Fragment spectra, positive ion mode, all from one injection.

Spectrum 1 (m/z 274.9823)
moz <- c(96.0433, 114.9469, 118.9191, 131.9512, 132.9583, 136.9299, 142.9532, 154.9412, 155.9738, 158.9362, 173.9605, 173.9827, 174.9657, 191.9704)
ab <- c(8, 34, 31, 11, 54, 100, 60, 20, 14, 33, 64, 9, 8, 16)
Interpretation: Likely inorganic or metal-containing ion. Elutes at 47 s.

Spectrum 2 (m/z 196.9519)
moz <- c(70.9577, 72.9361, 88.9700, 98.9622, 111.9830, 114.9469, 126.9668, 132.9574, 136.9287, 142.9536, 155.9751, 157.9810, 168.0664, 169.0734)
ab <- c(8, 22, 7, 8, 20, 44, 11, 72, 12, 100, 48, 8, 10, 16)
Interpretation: Likely inorganic or metal-containing ion. Elutes at 65 s.

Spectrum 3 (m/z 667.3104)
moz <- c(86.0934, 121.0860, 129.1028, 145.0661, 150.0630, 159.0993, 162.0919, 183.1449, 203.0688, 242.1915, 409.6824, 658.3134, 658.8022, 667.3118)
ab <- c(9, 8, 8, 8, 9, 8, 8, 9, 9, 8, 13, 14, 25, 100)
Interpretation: By mass alone: 129.1028 C6H13N2O+. No confident formula. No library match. Elutes at 209 s.

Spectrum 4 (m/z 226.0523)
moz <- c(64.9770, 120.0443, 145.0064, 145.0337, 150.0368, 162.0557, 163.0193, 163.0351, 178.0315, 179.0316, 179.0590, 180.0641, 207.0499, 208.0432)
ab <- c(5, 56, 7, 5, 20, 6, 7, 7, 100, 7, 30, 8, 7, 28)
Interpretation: Ion C10H12NO3S+, likely [M+H]+ of C10H11NO3S; structure open. A better scan would help confirm this. Elutes at 231 s.
Assigned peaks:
- 208.0432 = C10H10NO2S+ loss of H2O
- 178.0315 = C9H8NOS+ loss of CH4O2
- 163.0193 = C9H7OS+ loss of CH5NO2
- 150.0368 = C8H8NS+ loss of C2H4O3
- 120.0443 = C7H6NO+

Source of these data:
Source: Pseudomonas aeruginosa
MS platform: impact
Preparation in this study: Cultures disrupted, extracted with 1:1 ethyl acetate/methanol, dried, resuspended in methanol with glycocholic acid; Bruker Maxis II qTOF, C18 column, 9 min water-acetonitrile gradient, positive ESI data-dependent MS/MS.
Medium: SCFM1 artificial sputum medium
Porcine gastric mucin: none
Setting: static 24-well plate, 37 C
Time: 72 h
Strain: PAO1
Title: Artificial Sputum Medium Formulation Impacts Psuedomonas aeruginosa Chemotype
Keywords: artificial sputum medium, ASM, Biofilm
Repository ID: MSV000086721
